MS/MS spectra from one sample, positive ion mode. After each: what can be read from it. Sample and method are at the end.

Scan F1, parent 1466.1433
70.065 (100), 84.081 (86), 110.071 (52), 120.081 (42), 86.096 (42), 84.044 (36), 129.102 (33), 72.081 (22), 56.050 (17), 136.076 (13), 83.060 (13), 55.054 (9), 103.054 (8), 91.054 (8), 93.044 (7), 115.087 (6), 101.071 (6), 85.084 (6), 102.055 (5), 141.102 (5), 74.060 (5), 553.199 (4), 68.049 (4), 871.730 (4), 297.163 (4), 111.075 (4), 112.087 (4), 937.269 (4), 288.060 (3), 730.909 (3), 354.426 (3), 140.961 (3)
By mass alone: 141.102 C7H13N2O+, 136.076 C8H10NO+, 129.102 C6H13N2O+, 120.081 C8H10N+, 115.087 C5H11N2O+, 110.071 C5H8N3+, 103.054 C8H7+, 102.055 C4H8NO2+, 101.071 C4H9N2O+, 93.044 C5H5N2+, 91.054 C7H7+, 86.096 C5H12N+, 84.081 C5H10N+, 84.044 C4H6NO+, 83.060 C4H7N2+, 72.081 C4H10N+, 70.065 C4H8N+, 56.050 C3H6N+, 55.054 C4H7+. Formula: undetermined. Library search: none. RT = 5.7 min

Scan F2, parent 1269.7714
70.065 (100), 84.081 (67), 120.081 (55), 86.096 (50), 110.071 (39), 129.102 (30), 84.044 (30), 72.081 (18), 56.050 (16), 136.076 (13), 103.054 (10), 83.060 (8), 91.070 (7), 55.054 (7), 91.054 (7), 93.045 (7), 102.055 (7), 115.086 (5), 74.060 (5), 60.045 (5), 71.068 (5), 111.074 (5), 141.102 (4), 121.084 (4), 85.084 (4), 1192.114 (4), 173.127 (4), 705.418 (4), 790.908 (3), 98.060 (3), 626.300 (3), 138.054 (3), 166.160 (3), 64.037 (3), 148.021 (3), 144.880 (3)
By mass alone: 136.076 C8H10NO+, 129.102 C6H13N2O+, 120.081 C8H10N+, 110.071 C5H8N3+, 103.054 C8H7+, 102.055 C4H8NO2+, 93.045 C5H5N2+, 91.054 C7H7+, 86.096 C5H12N+, 84.081 C5H10N+, 84.044 C4H6NO+, 83.060 C4H7N2+, 72.081 C4H10N+, 70.065 C4H8N+, 56.050 C3H6N+, 55.054 C4H7+. Formula: undetermined. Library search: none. RT = 5.6 min

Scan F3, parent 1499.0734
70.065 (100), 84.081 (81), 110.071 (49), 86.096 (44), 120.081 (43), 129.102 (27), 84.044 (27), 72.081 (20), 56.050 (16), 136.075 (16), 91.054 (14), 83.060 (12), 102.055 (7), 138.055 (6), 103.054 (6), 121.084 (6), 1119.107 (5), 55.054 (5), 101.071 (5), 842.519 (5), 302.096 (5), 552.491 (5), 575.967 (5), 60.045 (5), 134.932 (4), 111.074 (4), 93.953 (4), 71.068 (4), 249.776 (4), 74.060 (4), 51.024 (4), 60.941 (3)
By mass alone: 138.055 C7H8NO2+, 136.075 C8H10NO+, 129.102 C6H13N2O+, 120.081 C8H10N+, 110.071 C5H8N3+, 103.054 C8H7+, 102.055 C4H8NO2+, 91.054 C7H7+, 86.096 C5H12N+, 84.081 C5H10N+, 84.044 C4H6NO+, 83.060 C4H7N2+, 72.081 C4H10N+, 70.065 C4H8N+, 56.050 C3H6N+, 55.054 C4H7+. Formula: undetermined. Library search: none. RT = 5.7 min

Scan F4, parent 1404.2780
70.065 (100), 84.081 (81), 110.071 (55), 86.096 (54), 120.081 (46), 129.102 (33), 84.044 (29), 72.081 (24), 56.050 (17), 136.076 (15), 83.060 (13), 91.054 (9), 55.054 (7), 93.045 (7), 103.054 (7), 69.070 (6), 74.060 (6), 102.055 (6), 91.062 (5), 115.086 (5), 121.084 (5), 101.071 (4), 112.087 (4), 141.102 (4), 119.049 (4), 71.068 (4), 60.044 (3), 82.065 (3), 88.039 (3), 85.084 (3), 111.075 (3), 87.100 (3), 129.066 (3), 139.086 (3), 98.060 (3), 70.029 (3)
By mass alone: 136.076 C8H10NO+, 129.102 C6H13N2O+, 120.081 C8H10N+, 110.071 C5H8N3+, 103.054 C8H7+, 102.055 C4H8NO2+, 93.045 C5H5N2+, 91.054 C7H7+, 86.096 C5H12N+, 84.081 C5H10N+, 84.044 C4H6NO+, 83.060 C4H7N2+, 74.060 C3H8NO+, 72.081 C4H10N+, 70.065 C4H8N+, 69.070 C5H9+, 56.050 C3H6N+, 55.054 C4H7+. Formula: undetermined. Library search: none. RT = 5.6 min

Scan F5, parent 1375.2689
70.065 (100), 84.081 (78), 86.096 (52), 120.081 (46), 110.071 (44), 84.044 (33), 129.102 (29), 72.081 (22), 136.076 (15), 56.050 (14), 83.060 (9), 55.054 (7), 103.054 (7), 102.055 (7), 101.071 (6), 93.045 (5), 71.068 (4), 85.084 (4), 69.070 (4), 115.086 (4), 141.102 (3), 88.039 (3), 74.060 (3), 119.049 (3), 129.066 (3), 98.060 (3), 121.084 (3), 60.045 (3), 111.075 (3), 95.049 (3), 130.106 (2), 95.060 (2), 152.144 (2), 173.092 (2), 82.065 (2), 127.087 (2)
By mass alone: 136.076 C8H10NO+, 129.102 C6H13N2O+, 120.081 C8H10N+, 110.071 C5H8N3+, 103.054 C8H7+, 102.055 C4H8NO2+, 101.071 C4H9N2O+, 93.045 C5H5N2+, 86.096 C5H12N+, 84.081 C5H10N+, 84.044 C4H6NO+, 83.060 C4H7N2+, 72.081 C4H10N+, 70.065 C4H8N+, 56.050 C3H6N+, 55.054 C4H7+. Formula: undetermined. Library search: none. RT = 5.7 min

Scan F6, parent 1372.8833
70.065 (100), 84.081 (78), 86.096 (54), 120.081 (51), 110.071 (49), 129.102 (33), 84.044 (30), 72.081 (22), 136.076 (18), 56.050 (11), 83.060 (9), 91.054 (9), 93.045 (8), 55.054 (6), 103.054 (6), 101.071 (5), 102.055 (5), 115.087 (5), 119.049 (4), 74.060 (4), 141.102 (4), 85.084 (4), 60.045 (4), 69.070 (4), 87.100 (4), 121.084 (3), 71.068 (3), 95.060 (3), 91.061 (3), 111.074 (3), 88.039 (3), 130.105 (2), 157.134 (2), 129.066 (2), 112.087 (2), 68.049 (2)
By mass alone: 136.076 C8H10NO+, 129.102 C6H13N2O+, 120.081 C8H10N+, 110.071 C5H8N3+, 103.054 C8H7+, 101.071 C4H9N2O+, 93.045 C5H5N2+, 91.054 C7H7+, 86.096 C5H12N+, 84.081 C5H10N+, 84.044 C4H6NO+, 83.060 C4H7N2+, 72.081 C4H10N+, 70.065 C4H8N+, 56.050 C3H6N+, 55.054 C4H7+. Formula: undetermined. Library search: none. RT = 5.7 min

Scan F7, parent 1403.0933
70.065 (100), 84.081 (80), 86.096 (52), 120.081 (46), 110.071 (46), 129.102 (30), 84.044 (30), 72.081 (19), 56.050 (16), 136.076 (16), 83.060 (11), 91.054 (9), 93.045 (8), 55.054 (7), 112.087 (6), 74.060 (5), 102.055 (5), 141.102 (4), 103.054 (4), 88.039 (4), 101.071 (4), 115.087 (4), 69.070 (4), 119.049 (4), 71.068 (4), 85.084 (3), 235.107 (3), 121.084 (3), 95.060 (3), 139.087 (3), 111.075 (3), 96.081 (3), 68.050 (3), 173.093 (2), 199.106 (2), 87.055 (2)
By mass alone: 136.076 C8H10NO+, 129.102 C6H13N2O+, 120.081 C8H10N+, 112.087 C5H10N3+, 110.071 C5H8N3+, 93.045 C5H5N2+, 91.054 C7H7+, 86.096 C5H12N+, 84.081 C5H10N+, 84.044 C4H6NO+, 83.060 C4H7N2+, 72.081 C4H10N+, 70.065 C4H8N+, 56.050 C3H6N+, 55.054 C4H7+. Formula: undetermined. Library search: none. RT = 5.7 min

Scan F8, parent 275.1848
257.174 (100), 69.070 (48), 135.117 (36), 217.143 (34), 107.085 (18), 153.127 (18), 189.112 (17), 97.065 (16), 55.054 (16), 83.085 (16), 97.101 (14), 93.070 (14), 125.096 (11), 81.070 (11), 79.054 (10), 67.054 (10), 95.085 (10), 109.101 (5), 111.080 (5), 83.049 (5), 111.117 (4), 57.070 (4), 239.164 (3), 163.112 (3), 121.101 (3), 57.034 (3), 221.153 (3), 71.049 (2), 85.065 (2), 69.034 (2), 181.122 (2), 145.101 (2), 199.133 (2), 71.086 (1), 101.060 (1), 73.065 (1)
Tentatively 11-(3-hydroxypropoxy)-11-oxoundecanoic acid, O=C(O)CCCCCCCCCC(=O)OCCCO (C14H26O5, [M+H]+). RT = 5.7 min.
Assigned peaks: 55.054 C4H7+ | 67.054 C5H7+ | 69.070 C5H9+ | 79.054 C6H7+ | 81.070 C6H9+ | 83.049 C5H7O+ | 83.085 C6H11+ | 93.070 C7H9+ | 95.085 C7H11+ | 97.065 C6H9O+ | 97.101 C7H13+ | 107.085 C8H11+ | 109.101 C8H13+ | 111.080 C7H11O+ | 111.117 C8H15+ | 125.096 C8H13O+ | 135.117 C10H15+ | 153.127 C10H17O+ | 189.112 C9H17O4+ | 217.143 C11H21O4+ | 257.174 C14H25O4+
Chance of each structure for C14H26O5 [M+H]+: 56% 11-(3-hydroxypropoxy)-11-oxoundecanoic acid, O=C(O)CCCCCCCCCC(=O)OCCCO | 44% other

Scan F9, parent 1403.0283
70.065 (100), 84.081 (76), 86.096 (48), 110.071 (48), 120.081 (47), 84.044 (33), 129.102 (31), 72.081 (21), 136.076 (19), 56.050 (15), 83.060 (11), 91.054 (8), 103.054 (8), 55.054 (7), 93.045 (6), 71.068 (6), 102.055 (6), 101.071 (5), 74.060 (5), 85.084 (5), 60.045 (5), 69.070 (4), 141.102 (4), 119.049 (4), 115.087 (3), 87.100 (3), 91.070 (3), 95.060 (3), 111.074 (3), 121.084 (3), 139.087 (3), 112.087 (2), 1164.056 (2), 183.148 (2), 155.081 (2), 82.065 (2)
By mass alone: 136.076 C8H10NO+, 129.102 C6H13N2O+, 120.081 C8H10N+, 110.071 C5H8N3+, 103.054 C8H7+, 102.055 C4H8NO2+, 101.071 C4H9N2O+, 93.045 C5H5N2+, 91.054 C7H7+, 86.096 C5H12N+, 84.081 C5H10N+, 84.044 C4H6NO+, 83.060 C4H7N2+, 72.081 C4H10N+, 70.065 C4H8N+, 56.050 C3H6N+, 55.054 C4H7+. Formula: undetermined. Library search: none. RT = 5.7 min

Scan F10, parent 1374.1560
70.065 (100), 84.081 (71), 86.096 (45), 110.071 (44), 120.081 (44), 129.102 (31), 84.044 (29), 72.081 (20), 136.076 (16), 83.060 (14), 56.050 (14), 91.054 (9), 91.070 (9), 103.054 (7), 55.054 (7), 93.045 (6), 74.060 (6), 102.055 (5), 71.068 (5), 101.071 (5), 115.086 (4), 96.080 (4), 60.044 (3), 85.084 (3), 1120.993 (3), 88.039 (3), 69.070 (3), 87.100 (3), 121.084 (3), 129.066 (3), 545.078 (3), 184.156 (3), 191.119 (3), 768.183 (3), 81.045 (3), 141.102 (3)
By mass alone: 136.076 C8H10NO+, 129.102 C6H13N2O+, 120.081 C8H10N+, 110.071 C5H8N3+, 103.054 C8H7+, 102.055 C4H8NO2+, 93.045 C5H5N2+, 91.054 C7H7+, 86.096 C5H12N+, 84.081 C5H10N+, 84.044 C4H6NO+, 83.060 C4H7N2+, 74.060 C3H8NO+, 72.081 C4H10N+, 70.065 C4H8N+, 56.050 C3H6N+, 55.054 C4H7+. Formula: undetermined. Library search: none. RT = 5.7 min

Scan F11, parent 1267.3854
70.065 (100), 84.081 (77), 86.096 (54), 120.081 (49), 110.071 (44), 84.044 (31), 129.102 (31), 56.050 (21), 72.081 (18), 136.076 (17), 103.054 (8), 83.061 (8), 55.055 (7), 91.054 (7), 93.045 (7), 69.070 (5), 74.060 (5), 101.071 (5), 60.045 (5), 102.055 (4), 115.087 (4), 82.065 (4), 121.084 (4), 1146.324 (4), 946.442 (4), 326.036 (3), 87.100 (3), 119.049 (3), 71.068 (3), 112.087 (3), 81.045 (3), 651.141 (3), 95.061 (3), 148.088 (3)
By mass alone: 136.076 C8H10NO+, 129.102 C6H13N2O+, 120.081 C8H10N+, 110.071 C5H8N3+, 103.054 C8H7+, 93.045 C5H5N2+, 91.054 C7H7+, 86.096 C5H12N+, 84.081 C5H10N+, 84.044 C4H6NO+, 83.061 C4H7N2+, 72.081 C4H10N+, 70.065 C4H8N+, 69.070 C5H9+, 56.050 C3H6N+, 55.055 C4H7+. Formula: undetermined. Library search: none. RT = 5.7 min

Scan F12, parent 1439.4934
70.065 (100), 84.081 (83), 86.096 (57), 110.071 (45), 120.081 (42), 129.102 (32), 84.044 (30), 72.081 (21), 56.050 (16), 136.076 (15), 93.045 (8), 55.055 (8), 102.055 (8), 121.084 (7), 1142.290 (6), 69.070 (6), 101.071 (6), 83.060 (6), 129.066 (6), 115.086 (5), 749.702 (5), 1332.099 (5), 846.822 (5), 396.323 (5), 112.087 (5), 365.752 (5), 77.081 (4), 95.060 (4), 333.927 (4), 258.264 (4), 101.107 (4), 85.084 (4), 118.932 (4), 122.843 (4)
By mass alone: 136.076 C8H10NO+, 129.102 C6H13N2O+, 129.066 C5H9N2O2+, 120.081 C8H10N+, 115.086 C5H11N2O+, 110.071 C5H8N3+, 102.055 C4H8NO2+, 101.071 C4H9N2O+, 93.045 C5H5N2+, 86.096 C5H12N+, 84.081 C5H10N+, 84.044 C4H6NO+, 83.060 C4H7N2+, 72.081 C4H10N+, 70.065 C4H8N+, 69.070 C5H9+, 56.050 C3H6N+, 55.055 C4H7+. Formula: undetermined. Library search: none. RT = 5.6 min

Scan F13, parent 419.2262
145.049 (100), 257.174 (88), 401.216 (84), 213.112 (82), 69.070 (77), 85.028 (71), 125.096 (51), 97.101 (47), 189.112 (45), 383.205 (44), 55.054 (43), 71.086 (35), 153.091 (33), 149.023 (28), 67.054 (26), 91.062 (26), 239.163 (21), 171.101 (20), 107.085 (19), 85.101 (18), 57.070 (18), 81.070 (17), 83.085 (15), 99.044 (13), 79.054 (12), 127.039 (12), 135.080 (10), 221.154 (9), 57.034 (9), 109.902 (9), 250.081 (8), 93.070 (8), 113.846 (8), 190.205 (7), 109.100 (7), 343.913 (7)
Precursor loses H2O to 401.216, 2 H2O to 383.205, C6H10O5 to 257.174, C6H12O6 to 239.163. By mass alone: 171.101 C9H15O3+, 145.049 C6H9O4+, 127.039 C6H7O3+, 125.096 C8H13O+, 107.085 C8H11+, 99.044 C5H7O2+, 97.101 C7H13+, 93.070 C7H9+, 85.101 C6H13+, 85.028 C4H5O2+, 83.085 C6H11+, 81.070 C6H9+, 79.054 C6H7+, 71.086 C5H11+, 69.070 C5H9+, 67.054 C5H7+, 57.070 C4H9+, 57.034 C3H5O+, 55.054 C4H7+. Formula: undetermined. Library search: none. RT = 5.6 min

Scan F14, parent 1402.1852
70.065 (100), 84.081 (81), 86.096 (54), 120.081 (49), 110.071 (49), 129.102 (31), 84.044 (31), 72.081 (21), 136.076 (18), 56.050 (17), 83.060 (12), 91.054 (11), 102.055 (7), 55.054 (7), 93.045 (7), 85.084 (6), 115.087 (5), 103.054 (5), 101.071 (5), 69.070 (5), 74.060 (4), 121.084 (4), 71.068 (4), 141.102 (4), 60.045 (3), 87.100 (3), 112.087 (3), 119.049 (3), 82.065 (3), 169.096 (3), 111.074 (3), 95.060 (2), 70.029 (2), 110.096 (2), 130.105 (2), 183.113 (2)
By mass alone: 136.076 C8H10NO+, 129.102 C6H13N2O+, 120.081 C8H10N+, 115.087 C5H11N2O+, 110.071 C5H8N3+, 103.054 C8H7+, 102.055 C4H8NO2+, 101.071 C4H9N2O+, 93.045 C5H5N2+, 91.054 C7H7+, 86.096 C5H12N+, 84.081 C5H10N+, 84.044 C4H6NO+, 83.060 C4H7N2+, 72.081 C4H10N+, 70.065 C4H8N+, 56.050 C3H6N+, 55.054 C4H7+. Formula: undetermined. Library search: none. RT = 5.6 min

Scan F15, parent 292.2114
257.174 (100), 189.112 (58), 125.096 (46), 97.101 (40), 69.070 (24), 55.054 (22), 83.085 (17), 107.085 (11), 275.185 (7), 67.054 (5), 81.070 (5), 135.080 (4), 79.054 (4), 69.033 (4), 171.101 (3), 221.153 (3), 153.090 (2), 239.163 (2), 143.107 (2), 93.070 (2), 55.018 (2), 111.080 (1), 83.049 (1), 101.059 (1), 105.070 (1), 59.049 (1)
Tentatively neopentyl glycol azelate, CC(C)(CO)COC(=O)CCCCCCCC(=O)O (C14H26O5, [M+NH4]+). Class: Hydroxy acids and derivatives. RT = 5.6 min.
Assigned peaks: 55.054 C4H7+ | 67.054 C5H7+ | 69.070 C5H9+ | 81.070 C6H9+ | 83.085 C6H11+ | 97.101 C7H13+ | 107.085 C8H11+ | 125.096 C8H13O+ | 135.080 C9H11O+ | 189.112 C9H17O4+ | 257.174 C14H25O4+ | 275.185 C14H27O5+
Chance of each structure for C14H26O5 [M+NH4]+: 53% neopentyl glycol azelate, CC(C)(CO)COC(=O)CCCCCCCC(=O)O | 4% 9-(5-hydroxypentoxy)-9-oxononanoic acid, O=C(O)CCCCCCCC(=O)OCCCCCO | 43% other

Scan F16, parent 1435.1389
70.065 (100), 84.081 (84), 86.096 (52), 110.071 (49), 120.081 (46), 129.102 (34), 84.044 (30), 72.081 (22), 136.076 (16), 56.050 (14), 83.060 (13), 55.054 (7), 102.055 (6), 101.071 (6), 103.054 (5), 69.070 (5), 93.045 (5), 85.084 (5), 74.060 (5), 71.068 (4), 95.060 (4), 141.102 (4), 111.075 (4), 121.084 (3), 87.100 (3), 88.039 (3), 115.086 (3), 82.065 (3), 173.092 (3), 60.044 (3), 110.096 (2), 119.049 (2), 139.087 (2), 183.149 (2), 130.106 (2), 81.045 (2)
By mass alone: 136.076 C8H10NO+, 129.102 C6H13N2O+, 120.081 C8H10N+, 110.071 C5H8N3+, 103.054 C8H7+, 102.055 C4H8NO2+, 101.071 C4H9N2O+, 93.045 C5H5N2+, 86.096 C5H12N+, 84.081 C5H10N+, 84.044 C4H6NO+, 83.060 C4H7N2+, 72.081 C4H10N+, 70.065 C4H8N+, 69.070 C5H9+, 56.050 C3H6N+, 55.054 C4H7+. Formula: undetermined. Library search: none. RT = 5.7 min

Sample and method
Organism or sample type: Mus musculus
Acquired on: Q Exactive
Extract: 70% methanol
Genotype: Baat knockout
Material: blood serum
Data set: BAAT knockout mouse metabolome
